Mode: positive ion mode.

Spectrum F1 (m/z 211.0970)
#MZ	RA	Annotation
149.0609	1.000	C9H9O2+ loss of C2H6O2
105.0344	0.689	C7H5O+
150.0665	0.274
193.0770	0.148
168.0767	0.115
106.0329	0.111
168.0548	0.096
89.0609	0.094	C4H9O2+
206.0286	0.094
109.1058	0.091
104.0477	0.087
169.0567	0.085
195.0690	0.078
84.9580	0.069
151.0842	0.067
153.0573	0.065
170.0281	0.063
138.1023	0.061
148.0907	0.061
152.0254	0.061
165.9541	0.061
169.1250	0.061
113.0266	0.059
123.0399	0.059
134.0567	0.057
91.0543	0.056	C7H7+
147.0127	0.056
151.1144	0.056
Identity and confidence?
Likely formula C11H14O4 ([M+H]+, ion C11H15O4+). Confidence 0.81. tR 2.8 min.
Chance of each structure for C11H14O4 [M+H]+: 2-(2-Hydroxyethoxy)ethyl benzoate, O=C(OCCOCCO)c1ccccc1: 0.14; 3-(2,3-dihydro-1,4-benzodioxin-6-yl)propane-1,1-diol, OC(O)CCc1ccc2c(c1)OCCO2: 0.04; something else: 0.82

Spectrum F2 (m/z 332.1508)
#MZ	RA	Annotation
149.0605	1.000	C9H9O2+
116.1060	0.173
330.2294	0.130
105.0333	0.128	C7H5O+
150.0662	0.065
76.0749	0.056
123.1173	0.045	C9H15+
121.0646	0.043	C8H9O+
163.0836	0.043
167.0727	0.038
249.1210	0.036
84.0807	0.034
225.1006	0.031
198.1880	0.029
158.9982	0.028
86.0964	0.028
320.1091	0.028
176.0449	0.027
288.9756	0.024
172.1324	0.024
116.0697	0.023
252.1560	0.023
164.1163	0.023
77.0365	0.022
241.1940	0.022
118.0706	0.021
312.1743	0.021
191.0383	0.019
Identity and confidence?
Tentative composition C18H22NO5+. Confidence 0.57. tR 2.8 min.

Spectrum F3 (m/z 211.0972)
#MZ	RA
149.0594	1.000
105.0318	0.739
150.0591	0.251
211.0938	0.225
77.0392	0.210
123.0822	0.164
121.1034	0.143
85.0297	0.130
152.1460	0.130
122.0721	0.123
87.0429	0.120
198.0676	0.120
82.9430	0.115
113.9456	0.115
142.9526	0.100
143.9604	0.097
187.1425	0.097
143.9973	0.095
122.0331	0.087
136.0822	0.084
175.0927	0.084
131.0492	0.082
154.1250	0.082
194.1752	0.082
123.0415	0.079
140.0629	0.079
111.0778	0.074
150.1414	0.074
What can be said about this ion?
Likely formula C11H14O4 ([M+H]+, ion C11H15O4+). tR 2.8 min.

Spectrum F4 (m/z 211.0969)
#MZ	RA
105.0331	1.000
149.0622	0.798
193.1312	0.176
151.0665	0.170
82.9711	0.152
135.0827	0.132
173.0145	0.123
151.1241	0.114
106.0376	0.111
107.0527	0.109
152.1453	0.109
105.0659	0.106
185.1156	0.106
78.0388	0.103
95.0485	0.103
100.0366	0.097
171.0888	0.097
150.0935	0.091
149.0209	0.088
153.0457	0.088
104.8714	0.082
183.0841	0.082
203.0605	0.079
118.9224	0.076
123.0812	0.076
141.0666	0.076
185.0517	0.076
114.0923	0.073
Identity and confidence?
Likely formula C11H14O4 ([M+H]+, ion C11H15O4+). Much of the strong signal is not assigned to this ion. tR 2.8 min.

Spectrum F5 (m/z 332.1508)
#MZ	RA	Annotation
149.0603	1.000	C9H9O2+ (piece *CCOC(=O)c1ccccc1)
105.0339	0.280	C7H5O+ benzoyl
150.0653	0.110
211.0730	0.052
277.1264	0.044
202.1173	0.043
165.0726	0.037
127.0419	0.035
185.0777	0.030
225.0920	0.029
262.1689	0.023
91.0552	0.023
168.0832	0.023
86.0978	0.021
190.1180	0.021
313.2142	0.021
174.1167	0.021
231.0861	0.021
238.1496	0.021
81.0710	0.020
143.0958	0.020
179.0813	0.020
217.0766	0.020
123.1126	0.020
105.0737	0.020
288.8562	0.019
288.0968	0.019
295.1338	0.019
Which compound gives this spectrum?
[M+NH4]+ of C18H18O5, probably Diethylene glycol dibenzoate, O=C(OCCOCCOC(=O)c1ccccc1)c1ccccc1. A better scan would help confirm this. Confidence 0.90. tR 2.8 min.
Chance of each structure for C18H18O5 [M+NH4]+: Diethylene glycol dibenzoate, O=C(OCCOCCOC(=O)c1ccccc1)c1ccccc1: 0.90; something else: 0.10

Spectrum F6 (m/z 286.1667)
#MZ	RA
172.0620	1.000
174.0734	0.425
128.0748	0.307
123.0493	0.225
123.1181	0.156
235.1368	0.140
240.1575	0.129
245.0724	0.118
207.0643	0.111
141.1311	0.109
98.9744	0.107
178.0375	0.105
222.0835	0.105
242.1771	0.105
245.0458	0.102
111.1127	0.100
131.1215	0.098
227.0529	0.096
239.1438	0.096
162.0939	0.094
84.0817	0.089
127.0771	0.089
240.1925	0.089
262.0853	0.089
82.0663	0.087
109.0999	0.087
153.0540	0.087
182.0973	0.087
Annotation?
Tentative composition C14H24NO5+. A better scan would help confirm this. Much of the strong signal is not assigned to this ion. tR 2.8 min.

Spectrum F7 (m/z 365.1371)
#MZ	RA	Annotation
365.1349	1.000	C20H22NaO5+ (precursor)
137.0596	0.845	C8H9O2+
163.0757	0.151	C10H11O2+
133.0656	0.142	C9H9O+
83.0508	0.140
218.1321	0.132	C14H18O2+•
107.0485	0.101
128.0637	0.096
115.0726	0.084
296.1393	0.079
177.0894	0.073	C9H14NaO2+
148.0447	0.068
345.1875	0.063
236.1458	0.062
309.2406	0.061
151.0812	0.059
103.0506	0.058
131.0514	0.058
274.1018	0.057
167.0248	0.055
135.0865	0.054
112.9891	0.052
114.1081	0.052
154.0364	0.052
119.0775	0.051
151.0307	0.051
179.1528	0.051
112.0850	0.050
Annotation?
Tentatively Di(propylene glycol) dibenzoate, CC(COCC(C)OC(=O)c1ccccc1)OC(=O)c1ccccc1 or a related isomer (C20H22O5, [M+Na]+). This ion alone may not settle the call. Confidence 0.61. tR 2.9 min.

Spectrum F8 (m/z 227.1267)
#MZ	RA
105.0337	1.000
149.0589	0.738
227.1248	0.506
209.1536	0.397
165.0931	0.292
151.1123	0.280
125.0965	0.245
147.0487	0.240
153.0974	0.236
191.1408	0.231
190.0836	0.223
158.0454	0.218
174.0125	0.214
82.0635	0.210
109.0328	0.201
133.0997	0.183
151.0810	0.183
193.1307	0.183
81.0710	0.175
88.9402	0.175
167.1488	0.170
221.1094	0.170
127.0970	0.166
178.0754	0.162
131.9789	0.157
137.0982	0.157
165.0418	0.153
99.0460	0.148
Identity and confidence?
Unknown. tR 2.9 min.

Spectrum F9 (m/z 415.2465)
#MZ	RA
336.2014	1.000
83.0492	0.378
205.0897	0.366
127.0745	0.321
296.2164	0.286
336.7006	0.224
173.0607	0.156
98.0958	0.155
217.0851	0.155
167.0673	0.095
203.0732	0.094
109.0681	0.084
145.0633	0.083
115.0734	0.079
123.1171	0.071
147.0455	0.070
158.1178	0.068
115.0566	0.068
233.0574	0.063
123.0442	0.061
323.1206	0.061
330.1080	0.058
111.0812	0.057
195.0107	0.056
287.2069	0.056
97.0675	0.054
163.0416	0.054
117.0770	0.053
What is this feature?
Low-mass fragments fit 123.1171 C9H15+, 111.0812 C7H11O+, 98.0958 C6H12N+. tR 2.9 min.

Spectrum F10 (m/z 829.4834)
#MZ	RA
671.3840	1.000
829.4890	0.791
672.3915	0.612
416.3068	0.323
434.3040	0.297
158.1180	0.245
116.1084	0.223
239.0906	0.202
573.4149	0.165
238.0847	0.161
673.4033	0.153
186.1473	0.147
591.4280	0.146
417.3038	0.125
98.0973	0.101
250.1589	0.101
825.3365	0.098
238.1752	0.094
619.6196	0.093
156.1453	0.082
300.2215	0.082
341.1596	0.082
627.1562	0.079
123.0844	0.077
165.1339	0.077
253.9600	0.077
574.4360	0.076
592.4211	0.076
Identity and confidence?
Low-mass fragments fit 116.1084 C6H14NO+, 98.0973 C6H12N+. tR 2.9 min.

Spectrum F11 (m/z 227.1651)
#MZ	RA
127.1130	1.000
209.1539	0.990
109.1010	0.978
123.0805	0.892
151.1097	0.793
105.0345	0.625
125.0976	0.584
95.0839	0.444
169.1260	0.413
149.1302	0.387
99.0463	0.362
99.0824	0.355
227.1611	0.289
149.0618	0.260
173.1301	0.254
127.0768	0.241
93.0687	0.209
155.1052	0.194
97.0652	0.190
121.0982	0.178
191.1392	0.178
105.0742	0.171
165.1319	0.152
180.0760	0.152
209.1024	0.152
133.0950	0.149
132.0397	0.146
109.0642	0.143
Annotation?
Ion formula C13H23O3+; adduct and structure open. tR 2.9 min.

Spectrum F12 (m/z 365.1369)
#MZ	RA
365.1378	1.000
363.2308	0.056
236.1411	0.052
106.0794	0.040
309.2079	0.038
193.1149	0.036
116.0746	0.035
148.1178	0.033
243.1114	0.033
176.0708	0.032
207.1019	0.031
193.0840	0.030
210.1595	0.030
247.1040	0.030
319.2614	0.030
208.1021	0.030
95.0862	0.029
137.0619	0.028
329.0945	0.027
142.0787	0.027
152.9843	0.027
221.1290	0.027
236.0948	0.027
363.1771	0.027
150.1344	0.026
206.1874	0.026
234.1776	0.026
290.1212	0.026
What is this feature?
Tentative composition C20H22NaO5+. This ion alone may not settle the call. tR 2.9 min.

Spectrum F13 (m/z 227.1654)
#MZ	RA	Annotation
109.1007	1.000	C8H13+
209.1548	0.681	C13H21O2+ loss of H2O
127.1135	0.601
151.1130	0.357	C10H15O+ loss of C3H8O2
191.1409	0.288
93.0702	0.215	C7H9+
99.0815	0.204	C6H11O+
123.0828	0.203
227.1647	0.161	C13H23O3+ (precursor)
153.0904	0.150
169.1219	0.150	C10H17O2+ loss of C3H6O
139.1113	0.138	C9H15O+ loss of C4H8O2
149.1334	0.136	C11H17+ loss of C2H6O3
133.1028	0.135
107.0845	0.131
210.1606	0.128
85.0647	0.123	C5H9O+
105.0349	0.114	C7H5O+
152.1172	0.103
137.0972	0.100	C9H13O+ loss of C4H10O2
125.0979	0.098
135.0789	0.090
75.8722	0.089
181.9502	0.083
77.0381	0.082	C6H5+
208.1428	0.082
149.0606	0.081
209.1207	0.079
What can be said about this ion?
Likely formula C13H22O3 ([M+H]+, ion C13H23O3+). Confidence 0.87. tR 3.0 min.
Chance of each structure for C13H22O3 [M+H]+: 6,6-dimethyl-2,5,10-undecanetrione, CC(=O)CCCC(C)(C)C(=O)CCC(C)=O: 0.19; something else: 0.81

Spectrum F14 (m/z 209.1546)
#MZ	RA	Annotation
149.0607	1.000
105.0334	0.844	C7H5O+
190.1561	0.254
109.1008	0.212	C8H13+
109.0643	0.203	C7H9O+
123.0818	0.176	C8H11O+ loss of C5H10O
173.1311	0.150
209.1534	0.141	C13H21O2+ (precursor)
77.0385	0.114	C6H5+
151.1049	0.114
79.0539	0.109	C6H7+
99.0440	0.103	C5H7O2+
143.9988	0.096
153.0947	0.089
101.0874	0.087
137.0973	0.083	C9H13O+ loss of C4H8O
168.0482	0.080
191.1526	0.078
95.0875	0.076
146.0971	0.076
155.0107	0.076
105.0721	0.071
121.0329	0.071
121.0994	0.071
83.0859	0.069	C6H11+
168.9875	0.069
86.0959	0.067
112.0805	0.065
What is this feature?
Tentative composition C13H21O2+. Confidence 0.57. tR 3.0 min.

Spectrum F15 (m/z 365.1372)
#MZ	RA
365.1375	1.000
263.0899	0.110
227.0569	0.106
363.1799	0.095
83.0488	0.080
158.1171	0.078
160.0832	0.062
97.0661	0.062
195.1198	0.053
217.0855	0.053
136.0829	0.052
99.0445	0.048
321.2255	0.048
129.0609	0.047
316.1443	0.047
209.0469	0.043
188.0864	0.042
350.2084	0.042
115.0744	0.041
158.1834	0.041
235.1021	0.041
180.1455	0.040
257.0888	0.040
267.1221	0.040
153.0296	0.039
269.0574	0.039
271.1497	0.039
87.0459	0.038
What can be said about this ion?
Tentative composition C20H22NaO5+. This ion alone may not settle the call. tR 3.0 min.

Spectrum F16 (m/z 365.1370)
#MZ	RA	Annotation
365.1387	1.000	C20H22NaO5+ (precursor)
137.0608	0.274	C8H9O2+
163.0751	0.096	C10H11O2+
295.1314	0.053	C17H20NaO3+ loss of C3H2O2
248.1411	0.049	C15H20O3+•
243.0993	0.047	C13H16NaO3+
133.0639	0.043	C7H10NaO+
363.1794	0.040
115.0734	0.040
145.0677	0.039
134.0727	0.036	C9H10O+•
147.0831	0.034
164.0749	0.030
203.1067	0.029	C13H15O2+
131.0503	0.026	C9H7O+
362.7410	0.025
135.0807	0.025	C9H11O+
177.0946	0.025
84.0811	0.024
165.0647	0.022
115.0538	0.022	C9H7+
347.1796	0.021
195.1246	0.020
87.0318	0.020
345.7402	0.020
132.0807	0.019
166.0689	0.019
249.1034	0.019
Best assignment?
Tentatively Di(propylene glycol) dibenzoate, CC(COCC(C)OC(=O)c1ccccc1)OC(=O)c1ccccc1 or a related isomer (C20H22O5, [M+Na]+). This ion alone may not settle the call. Confidence 0.56. tR 3.0 min.

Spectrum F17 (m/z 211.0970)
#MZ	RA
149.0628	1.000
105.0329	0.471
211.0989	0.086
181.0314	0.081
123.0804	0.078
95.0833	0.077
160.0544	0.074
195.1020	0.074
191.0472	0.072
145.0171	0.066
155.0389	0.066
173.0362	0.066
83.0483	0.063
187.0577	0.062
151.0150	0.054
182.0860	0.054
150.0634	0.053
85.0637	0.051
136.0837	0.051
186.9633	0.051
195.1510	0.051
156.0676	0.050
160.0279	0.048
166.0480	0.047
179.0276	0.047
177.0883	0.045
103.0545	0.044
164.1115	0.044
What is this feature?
Tentative composition C11H15O4+. Much of the strong signal is not assigned to this ion. tR 3.0 min.

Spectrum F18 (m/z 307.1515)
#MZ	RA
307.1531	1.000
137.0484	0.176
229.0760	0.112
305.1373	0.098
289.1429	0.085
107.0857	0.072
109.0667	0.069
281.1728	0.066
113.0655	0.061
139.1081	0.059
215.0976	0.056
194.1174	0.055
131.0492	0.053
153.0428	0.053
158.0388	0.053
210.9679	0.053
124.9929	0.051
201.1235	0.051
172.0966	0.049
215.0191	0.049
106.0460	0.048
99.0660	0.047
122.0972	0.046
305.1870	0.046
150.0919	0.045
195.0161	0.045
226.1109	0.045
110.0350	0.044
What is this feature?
Tentative composition C15H24NaO5+. A better scan would help confirm this. tR 3.0 min.

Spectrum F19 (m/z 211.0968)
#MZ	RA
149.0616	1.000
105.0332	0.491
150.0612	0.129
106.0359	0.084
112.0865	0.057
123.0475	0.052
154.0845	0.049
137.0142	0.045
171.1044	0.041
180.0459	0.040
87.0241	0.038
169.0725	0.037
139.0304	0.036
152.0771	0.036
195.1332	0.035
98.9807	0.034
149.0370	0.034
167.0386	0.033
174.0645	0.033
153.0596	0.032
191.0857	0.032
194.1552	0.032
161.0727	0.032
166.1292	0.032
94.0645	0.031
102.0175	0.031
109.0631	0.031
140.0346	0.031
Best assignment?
Ion formula C11H15O4+; adduct and structure open. A better scan would help confirm this. Much of the strong signal is not assigned to this ion. tR 3.0 min.

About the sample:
Organism or sample type: Homo sapiens
Instrument: maXis
Extract: 90% EtOH
Material: stool
Treatment: antibiotic use within <1 week
Clinical group: vaginal birth
Title: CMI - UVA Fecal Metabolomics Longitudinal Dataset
